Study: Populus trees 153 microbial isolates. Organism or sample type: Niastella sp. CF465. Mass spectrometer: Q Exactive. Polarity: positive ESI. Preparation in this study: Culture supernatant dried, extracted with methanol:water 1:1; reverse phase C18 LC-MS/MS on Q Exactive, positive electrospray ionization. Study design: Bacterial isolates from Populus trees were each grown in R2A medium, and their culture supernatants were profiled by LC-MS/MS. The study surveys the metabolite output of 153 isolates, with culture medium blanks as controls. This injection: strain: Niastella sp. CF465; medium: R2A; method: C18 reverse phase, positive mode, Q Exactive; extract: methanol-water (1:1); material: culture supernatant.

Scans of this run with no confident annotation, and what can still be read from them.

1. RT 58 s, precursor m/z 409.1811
129.1022	5
132.1020	6	C6H14NO2+
150.0550	6	C8H8NO2+
166.0863	5	C9H12NO2+
187.1077	4	C8H15N2O3+
188.0706	24	C11H10NO2+
199.1077	7	C9H15N2O3+
201.1233	8	C9H17N2O3+
205.0972	7	C11H13N2O2+
212.0917	15	C10H14NO4+ (loss of C6H15NO6)
227.1028	5	C10H15N2O4+ (loss of C6H14O6)
229.1184	23	C10H17N2O4+ (loss of C6H12O6)
235.1080	4
246.1448	5
247.1289	8	C10H19N2O5+ (loss of C6H10O5)
247.1444	5	C14H19N2O2+ (loss of C2H10O8)
271.1289	7	C12H19N2O5+ (loss of C4H10O5)
279.1340	6	C14H19N2O4+ (loss of C2H10O6)
281.1495	8	C14H21N2O4+ (loss of C2H8O6)
288.1554	6
293.1493	5	C15H21N2O4+ (loss of CH8O6)
307.1289	6	C15H19N2O5+ (loss of CH10O5)
309.1445	4	C15H21N2O5+ (loss of CH8O5)
311.1602	17	C15H23N2O5+ (loss of CH6O5)
325.1394	100	C15H21N2O6+ (loss of CH8O4)
326.1429	10
355.1501	10	C16H23N2O7+ (loss of 3 H2O)
373.1617	15	C16H25N2O8+ (loss of 2 H2O)
C16H29N2O10+; most likely C16H28N2O10 as [M+H]+. No structure assigned. (p = 0.75)

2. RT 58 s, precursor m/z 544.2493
129.1022	9
173.1285	20	C8H17N2O2+
182.0813	12	C9H12NO3+
201.1232	15	C9H17N2O3+
207.1129	11	C11H15N2O2+
217.0973	7	C12H13N2O2+
235.1080	18	C12H15N2O3+
237.1235	12	C12H17N2O3+
247.1080	18	C13H15N2O3+
251.1391	41	C13H19N2O3+
255.1339	9	C12H19N2O4+
263.1393	7	C14H19N2O3+
265.1185	32	C13H17N2O4+
267.1344	10	C13H19N2O4+
279.1340	44	C14H19N2O4+
281.1497	100	C14H21N2O4+
282.1541	7
283.1293	12	C13H19N2O5+
299.1603	22	C14H23N2O5+
309.1443	30	C15H21N2O5+
317.1709	21	C14H25N2O6+
327.1557	12	C15H23N2O6+
345.1659	8	C15H25N2O7+ (loss of C9H13NO4)
416.1817	9	C21H26N3O6+ (loss of C3H12O5)
428.1808	7	C22H26N3O6+ (loss of C2H12O5)
446.1914	11	C22H28N3O7+ (loss of C2H10O4)
460.2076	34	C23H30N3O7+ (loss of CH8O4)
490.2182	10	C24H32N3O8+ (loss of 3 H2O)
Ion formula probably C24H38N3O11+. (p = 0.55)

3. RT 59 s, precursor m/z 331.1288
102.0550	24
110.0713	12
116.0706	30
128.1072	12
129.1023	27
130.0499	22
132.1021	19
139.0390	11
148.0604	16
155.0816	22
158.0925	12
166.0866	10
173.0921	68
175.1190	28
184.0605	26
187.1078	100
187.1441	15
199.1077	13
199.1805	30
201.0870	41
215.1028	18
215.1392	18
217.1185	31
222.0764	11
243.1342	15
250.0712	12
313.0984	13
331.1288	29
By mass alone: 173.0921 C7H13N2O3+, 166.0866 C9H12NO2+, 158.0925 C6H12N3O2+, 155.0816 C7H11N2O2+, 139.0390 C7H7O3+, 132.1021 C6H14NO2+, 130.0499 C5H8NO3+, 128.1072 C7H14NO+, 116.0706 C5H10NO2+, 110.0713 C5H8N3+, 102.0550 C4H8NO2+. Ranked ion formulas (unconfirmed): C17H19N2O5+ (score 0.49, explains 78%). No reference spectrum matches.

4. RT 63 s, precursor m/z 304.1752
100.0757	5	C5H10NO+
105.0699	2	C8H9+ (loss of C7H13N5O2)
110.0714	4	C5H8N3+ (loss of C10H14N2O2)
114.0550	5	C5H8NO2+ (loss of C10H14N4)
120.0808	2
128.1070	3	C7H14NO+ (loss of C8H8N4O)
129.1022	2
130.0652	2	C9H8N+ (loss of C6H14N4O2)
132.1019	4	C6H14NO2+ (loss of C9H8N4)
144.0809	2	C10H10N+ (loss of C5H12N4O2)
145.0972	6	C6H13N2O2+ (loss of C9H9N3)
146.0812	7
156.1020	3	C8H14NO2+ (loss of C7H8N4)
158.1176	3	C8H16NO2+ (loss of C7H6N4)
167.0816	3	C8H11N2O2+ (loss of C7H11N3)
173.0920	4
187.1441	25	C9H19N2O2+ (loss of C6H3N3)
211.1077	4
215.1391	4
217.1337	4	C13H17N2O+ (loss of C2H5N3O)
240.1339	2
244.1443	5	C14H18N3O+ (loss of CH4N2O)
245.1286	52	C14H17N2O2+ (loss of CH5N3)
246.1325	4
259.1661	4
277.0270	3
287.1499	15	C15H19N4O2+ (loss of NH3)
304.1768	100	C15H22N5O2+ (precursor)
Tentatively N=C(N)NCCCC1NC(=O)C(Cc2ccccc2)NC1=O or a related isomer (C15H21N5O2, [M+H]+). (p = 0.58).
Ranked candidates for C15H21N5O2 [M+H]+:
N=C(N)NCCCC1NC(=O)C(Cc2ccccc2)NC1=O, p=0.58
none of these, p=0.42

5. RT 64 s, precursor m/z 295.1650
110.0712	7
120.0808	100
129.1023	9
132.1019	17	C6H14NO2+ (loss of C9H9NO2)
136.0757	17	C8H10NO+ (loss of C7H13NO3)
139.0389	41	C7H7O3+ (loss of C8H16N2O)
140.0423	7
148.0603	11	C5H10NO4+ (loss of C10H13N)
162.0914	8	C10H12NO+ (loss of C5H11NO3)
164.0932	13
165.0546	14	C9H9O3+ (loss of C6H14N2O)
166.0863	65	C9H12NO2+ (loss of C6H11NO2)
167.0339	25	C8H7O4+ (loss of C7H16N2)
182.0812	57	C9H12NO3+ (loss of C6H11NO)
185.0444	21
230.1388	35	C11H20NO4+ (loss of C4H3N)
231.1128	57	C13H15N2O2+ (loss of C2H8O2)
248.1490	9
253.1523	13
258.1338	42
259.0813	96
259.1378	13
260.0856	31
276.1443	72
277.1183	28
277.1479	19
278.0871	8
295.1649	18	C15H23N2O4+ (precursor)
Tentatively H-Tyr-Leu-OH, CC(C)CC(NC(=O)C(N)Cc1ccc(O)cc1)C(=O)O or a related isomer (C15H22N2O4, [M+H]+). (p = 0.53)

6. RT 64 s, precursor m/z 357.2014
110.0713	12
116.0706	9	C5H10NO2+
129.1022	12
133.0607	17	C4H9N2O3+
138.1026	11
150.0914	17	C9H12NO+
164.1070	19	C10H14NO+ (loss of C7H15NO5)
182.1175	13	C10H16NO2+ (loss of C7H13NO4)
183.1492	28	C10H19N2O+ (loss of C7H10O5)
196.0967	10	C10H14NO3+ (loss of C7H15NO3)
196.1334	8	C11H18NO2+ (loss of C6H11NO4)
198.1124	9	C10H16NO3+ (loss of C7H13NO3)
204.1494	9
210.1125	10	C11H16NO3+ (loss of C6H13NO3)
211.1442	9	C11H19N2O2+ (loss of C6H10O4)
222.1601	10
232.1444	68
233.1481	30
263.1754	18	C15H23N2O2+ (loss of C2H6O4)
276.0865	9
276.1343	15
277.1375	8
291.1701	7	C16H23N2O3+ (loss of CH6O3)
309.1808	100	C16H25N2O4+ (loss of CH4O2)
310.1846	11
338.1347	8
339.1911	23	C17H27N2O5+ (loss of H2O)
357.2024	10	C17H29N2O6+ (precursor)
C17H29N2O6+; most likely C17H28N2O6 as [M+H]+. No structure assigned. This scan alone may not settle the call. (p = 0.74)

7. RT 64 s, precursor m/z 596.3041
110.0601	13	C6H8NO+
110.0712	6	C5H8N3+
128.0705	15	C6H10NO2+
129.1024	5
175.1189	4
188.0706	5	C11H10NO2+
189.0757	21	C8H13O5+
205.0970	4	C11H13N2O2+
225.1233	27	C11H17N2O3+
237.1234	11	C12H17N2O3+
242.1385	18	C12H20NO4+
255.1339	37	C12H19N2O4+
273.1443	8	C12H21N2O5+
288.1440	7	C13H22NO6+
350.1707	9	C17H24N3O5+
434.2496	5	C19H36N3O8+ (loss of C7H6N4O)
450.2245	6
494.2491	6	C24H36N3O8+ (loss of C2H6N4O)
512.2604	80
513.2636	16
524.2595	41
525.2629	7
542.2705	100
543.2750	19
560.2809	15
578.2919	32	C26H40N7O8+ (loss of H2O)
579.2935	5
596.3107	35	C26H42N7O9+ (precursor)
C26H42N7O9+; most likely C26H41N7O9 as [M+H]+. No structure assigned. This scan alone may not settle the call. (p = 0.70)

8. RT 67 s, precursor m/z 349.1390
103.0389	9	C4H7O3+
110.0714	14
116.0706	24	C5H10NO2+
130.0651	10	C9H8N+
136.0757	12	C8H10NO+
144.0809	12	C10H10N+
146.0811	12	C6H12NO3+
150.0589	9
156.0810	10	C11H10N+ (loss of C6H11NO6)
166.0863	13	C9H12NO2+ (loss of C8H9NO4)
173.1285	100
188.0705	31	C11H10NO2+ (loss of C6H11NO4)
189.0870	13	C7H13N2O4+ (loss of C10H8O2)
192.0653	11	C10H10NO3+ (loss of C7H11NO3)
201.1235	24	C9H17N2O3+ (loss of C8H4O3)
202.0862	13	C12H12NO2+ (loss of C5H9NO4)
207.1127	15	C11H15N2O2+ (loss of C6H6O4)
210.0761	35	C10H12NO4+ (loss of C7H9NO2)
217.0820	11	C8H13N2O5+ (loss of C9H8O)
229.0973	52	C13H13N2O2+ (loss of C4H8O4)
238.0707	11	C11H12NO5+ (loss of C6H9NO)
258.1124	18	C15H16NO3+ (loss of C2H5NO3)
276.1232	18	C15H18NO4+ (loss of C2H3NO2)
301.1183	15	C16H17N2O4+ (loss of CH4O2)
330.1183	22
331.1281	13	C17H19N2O5+ (loss of H2O)
332.1128	40	C17H18NO6+ (loss of NH3)
349.1374	16	C17H21N2O6+ (precursor)
C17H21N2O6+; most likely C17H20N2O6 as [M+H]+. No structure assigned. (p = 0.89).
Ranked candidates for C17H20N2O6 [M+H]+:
O=C(O)CCCC(NC(Cc1c[nH]c2ccccc12)C(=O)O)C(=O)O, p=0.18
none of these, p=0.82

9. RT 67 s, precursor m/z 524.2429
148.0605	15	C5H10NO4+
187.1441	35	C9H19N2O2+
203.1025	11	C8H15N2O4+
211.1443	15	C11H19N2O2+
215.1390	26	C10H19N2O3+
229.1548	55	C11H21N2O3+
231.0977	31	C9H15N2O5+
239.1391	15	C12H19N2O3+
243.1339	53	C11H19N2O4+
247.0714	20	C12H11N2O4+
257.1493	17	C12H21N2O4+
261.1444	47	C11H21N2O5+
265.0822	33	C12H13N2O5+
277.0820	36	C13H13N2O5+
281.1132	32	C13H17N2O5+
295.0925	48
309.1080	53
311.1238	33
313.1031	21
339.1186	31
396.1765	43	C18H26N3O7+ (loss of C3H12O5)
408.1766	16	C19H26N3O7+ (loss of C2H12O5)
426.1865	25	C19H28N3O8+ (loss of C2H10O4)
439.2275	22	C18H35N2O10+ (loss of C3H3NO2)
440.2026	100	C20H30N3O8+ (loss of CH8O4)
441.2059	17
469.2378	12	C19H37N2O11+ (loss of C2HNO)
470.2123	25	C21H32N3O9+ (loss of 3 H2O)
Ion formula probably C21H38N3O12+. This scan alone may not settle the call. (p = 0.69)

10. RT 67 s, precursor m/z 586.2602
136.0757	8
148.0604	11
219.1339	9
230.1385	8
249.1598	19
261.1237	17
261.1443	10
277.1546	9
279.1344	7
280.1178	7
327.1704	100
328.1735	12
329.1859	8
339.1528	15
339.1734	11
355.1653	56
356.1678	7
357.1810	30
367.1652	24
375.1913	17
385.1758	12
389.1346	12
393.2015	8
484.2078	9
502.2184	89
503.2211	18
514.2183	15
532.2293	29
Precursor loses 3 H2O to 532.2293. By mass alone: 136.0757 C8H10NO+. No confident formula. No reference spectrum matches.

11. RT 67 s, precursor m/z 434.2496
102.0549	2
110.0714	2	C5H8N3+
115.0389	2	C5H7O3+
116.0707	2	C5H10NO2+
129.1022	17
130.0863	22	C6H12NO2+
132.1019	2
147.1128	49	C6H15N2O2+
148.0603	2
148.1162	3
168.1019	5	C9H14NO2+
188.0706	5	C11H10NO2+
189.0756	32	C8H13O5+
205.0971	2	C11H13N2O2+
225.1234	12	C11H17N2O3+
231.1700	5	C11H23N2O3+
242.1387	31	C12H20NO4+ (loss of C7H16N2O4)
243.1324	3
245.0956	2
246.1815	2
260.1494	5	C12H22NO5+ (loss of C7H14N2O3)
288.1442	12	C13H22NO6+ (loss of C6H14N2O2)
299.1603	2	C14H23N2O5+ (loss of C5H13NO3)
324.1920	4	C16H26N3O4+ (loss of C3H10O4)
342.2023	10	C16H28N3O5+ (loss of C3H8O3)
416.2390	15	C19H34N3O7+ (loss of H2O)
434.2497	100	C19H36N3O8+ (precursor)
C19H36N3O8+; most likely C19H35N3O8 as [M+H]+. No structure assigned. (p = 0.87)

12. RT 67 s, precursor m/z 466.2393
110.0713	8	C5H8N3+
116.0706	13	C5H10NO2+
129.1025	6
136.0757	4	C8H10NO+
156.0767	4	C6H10N3O2+
173.1286	5	C8H17N2O2+
185.1284	7	C9H17N2O2+
187.1441	59	C9H19N2O2+
188.0706	30	C11H10NO2+
189.0740	7
203.1391	22	C9H19N2O3+
205.0972	9	C11H13N2O2+
211.1442	26	C11H19N2O2+
213.1234	8	C10H17N2O3+
215.1391	43	C10H19N2O3+
229.1548	100	C11H21N2O3+
230.1587	8
239.1390	26	C12H19N2O3+
257.1497	36	C12H21N2O4+
265.1550	6
269.1497	9	C13H21N2O4+ (loss of C6H15NO6)
293.1488	4
295.1651	6
304.1865	5	C13H26N3O5+ (loss of C6H10O5)
313.1758	19	C15H25N2O5+ (loss of C4H11NO5)
346.1964	5	C15H28N3O6+ (loss of C4H8O4)
382.1615	4	C17H24N3O7+ (loss of C2H12O3)
382.1968	9	C18H28N3O6+ (loss of CH8O4)
Ion formula probably C19H36N3O10+. (p = 0.64)

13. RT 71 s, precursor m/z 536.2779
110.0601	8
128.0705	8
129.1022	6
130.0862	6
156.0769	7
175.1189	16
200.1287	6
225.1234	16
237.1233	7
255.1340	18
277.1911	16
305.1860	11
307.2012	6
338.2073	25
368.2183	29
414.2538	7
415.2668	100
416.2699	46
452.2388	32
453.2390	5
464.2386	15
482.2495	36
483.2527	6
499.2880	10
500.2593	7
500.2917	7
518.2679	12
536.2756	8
Precursor loses H2O to 518.2679. By mass alone: 156.0769 C6H10N3O2+, 130.0862 C6H12NO2+, 128.0705 C6H10NO2+, 110.0601 C6H8NO+. Ranked ion formulas (unconfirmed): C27H42N3O6S+ (score 0.18, explains 92%). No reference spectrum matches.

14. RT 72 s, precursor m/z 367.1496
110.0714	8
120.0808	6
130.0651	6	C9H8N+
144.0808	19	C10H10N+
156.0810	7	C11H10N+
159.1128	7	C7H15N2O2+
188.0706	38	C11H10NO2+ (loss of C6H13NO5)
202.0862	13	C12H12NO2+ (loss of C5H11NO5)
205.0973	5	C11H13N2O2+ (loss of C6H10O5)
217.0974	17	C12H13N2O2+ (loss of C5H10O5)
218.0660	9	C8H12NO6+ (loss of C9H11NO)
229.0973	100	C13H13N2O2+ (loss of C4H10O5)
230.1008	9
234.1238	7
246.1535	8
251.1501	6
254.0814	7	C15H12NO3+ (loss of C2H11NO4)
258.1126	19	C15H16NO3+ (loss of C2H7NO4)
271.1080	9	C15H15N2O3+ (loss of C2H8O4)
276.1232	25	C15H18NO4+ (loss of C2H5NO3)
282.1537	8
303.1339	7	C16H19N2O4+ (loss of CH2O2 + H2O)
313.1186	6	C17H17N2O4+ (loss of 3 H2O)
331.1288	23	C17H19N2O5+ (loss of 2 H2O)
332.1130	48	C17H18NO6+ (loss of H2O + NH3)
333.1167	7
349.1396	31	C17H21N2O6+ (loss of H2O)
367.1498	8	C17H23N2O7+ (precursor)
[M+H]+ of C17H22N2O7; probably 1-beta-D-Glucopyranosyl-L-tryptophan, NC(Cc1cn(C2OC(CO)C(O)C(O)C2O)c2ccccc12)C(=O)O or a near isomer. (p = 0.82).
Ranked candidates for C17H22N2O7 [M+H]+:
Tryptophan 2-C-mannoside, NC(Cc1c(C2OC(CO)C(O)C(O)C2O)[nH]c2ccccc12)C(=O)O, p=0.30
1-beta-D-Glucopyranosyl-L-tryptophan, NC(Cc1cn(C2OC(CO)C(O)C(O)C2O)c2ccccc12)C(=O)O, p=0.22
O=C(O)C1Cc2c([nH]c3ccccc23)C(C(O)C(O)C(O)C(O)CO)N1, p=0.03
none of these, p=0.45

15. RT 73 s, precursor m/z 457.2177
164.1070	6	C10H14NO+
182.0812	4	C9H12NO3+
196.1331	8	C11H18NO2+
230.1388	5	C11H20NO4+
260.0918	15
295.1652	10	C15H23N2O4+ (loss of C6H10O5)
327.1703	3
373.1758	100	C20H25N2O5+ (loss of CH8O4)
374.1790	15
385.1759	3
403.1863	22	C21H27N2O6+ (loss of 3 H2O)
421.1968	26	C21H29N2O7+ (loss of 2 H2O)
422.2001	4
439.2072	4
C21H33N2O9+; most likely C21H32N2O9 as [M+H]+. No structure assigned. (p = 0.88)

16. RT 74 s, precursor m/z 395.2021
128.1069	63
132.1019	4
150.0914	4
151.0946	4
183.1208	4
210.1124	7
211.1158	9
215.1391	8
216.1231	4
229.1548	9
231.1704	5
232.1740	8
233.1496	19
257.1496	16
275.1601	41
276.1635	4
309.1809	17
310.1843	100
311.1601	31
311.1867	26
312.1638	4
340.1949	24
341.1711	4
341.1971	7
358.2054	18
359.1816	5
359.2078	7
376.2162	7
Precursor loses C6H10O5 to 233.1496. By mass alone: 128.1069 C7H14NO+. No confident formula. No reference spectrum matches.

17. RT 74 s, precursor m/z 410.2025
110.0713	18	C5H8N3+
112.1121	7	C7H14N+
129.1023	4
136.0758	3
136.0869	10	C7H10N3+
156.0768	13	C6H10N3O2+
164.0818	3
178.1339	4
182.1176	3
227.1138	4
234.1238	100	C12H16N3O2+ (loss of C4H13N2NaO4)
235.1086	6
235.1280	7
249.1711	69	C13H21N4O+ (loss of C3H8NNaO5)
250.1749	7
253.1295	30	C11H17N4O3+ (loss of C5H12NNaO3)
277.1660	21	C14H21N4O2+ (loss of C2H8NNaO4)
295.1765	7	C14H23N4O3+ (loss of C2H6NNaO3)
305.1606	5	C15H21N4O3+ (loss of CH8NNaO3)
347.1710	3
366.2138	14
Ion formula probably C16H29N5NaO6+. Another ion of the same compound would help confirm this. (p = 0.64)

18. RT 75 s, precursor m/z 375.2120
116.0706	7	C5H10NO2+
129.1022	30
130.0863	26	C6H12NO2+
132.1019	10	C6H14NO2+
147.1128	54	C6H15N2O2+
150.0914	13	C9H12NO+
180.1017	7	C10H14NO2+ (loss of C7H17NO5)
182.0447	6	C8H8NO4+ (loss of C9H23NO3)
182.1176	18	C10H16NO2+ (loss of C7H15NO5)
200.1280	21	C10H18NO3+ (loss of C7H13NO4)
210.1124	15	C11H16NO3+ (loss of C6H15NO4)
216.1230	18	C10H18NO4+ (loss of C7H13NO3)
217.0820	30	C8H13N2O5+ (loss of C9H18O2)
225.1236	8	C11H17N2O3+ (loss of C6H14O4)
231.1704	17	C11H23N2O3+ (loss of C6H8O4)
233.1285	22
242.1862	6
243.1341	9	C11H19N2O4+ (loss of C6H12O3)
245.0769	17	C9H13N2O6+ (loss of C8H18O)
260.1969	49
261.1234	9	C14H17N2O3+ (loss of C3H14O4)
261.2004	12
291.1707	7	C16H23N2O3+ (loss of CH8O4)
309.1809	100	C16H25N2O4+ (loss of CH6O3)
310.1842	12
339.1916	31	C17H27N2O5+ (loss of 2 H2O)
341.1711	7	C16H25N2O6+ (loss of CH6O)
357.2019	15	C17H29N2O6+ (loss of H2O)
Ion formula probably C17H31N2O7+. (p = 0.88)

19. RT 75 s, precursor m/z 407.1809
110.0715	7
129.1023	8
130.0499	4	C5H8NO3+
132.1019	4
136.0757	12	C8H10NO+
166.0862	4	C9H12NO2+
178.0865	5	C10H12NO2+
182.0813	6	C9H12NO3+
182.1178	4
196.0969	11	C10H14NO3+
199.1078	8	C9H15N2O3+
213.1233	5	C10H17N2O3+ (loss of C10H10O4)
214.1074	15	C10H16NO4+ (loss of C10H11NO3)
227.1028	9	C10H15N2O4+ (loss of C10H12O3)
228.1229	5	C11H18NO4+ (loss of C9H9NO3)
230.1387	5	C11H20NO4+ (loss of C9H7NO3)
231.1340	7	C10H19N2O4+ (loss of C10H8O3)
247.1078	3
263.1391	23	C14H19N2O3+ (loss of C6H8O4)
275.1397	4
292.1182	4
293.1117	5
341.1515	13
353.1514	4
371.1609	8	C20H23N2O5+ (loss of 2 H2O)
389.1709	100	C20H25N2O6+ (loss of H2O)
390.1745	20
407.1797	7	C20H27N2O7+ (precursor)
C20H27N2O7+; most likely C20H26N2O7 as [M+H]+. No structure assigned. (p = 0.71)
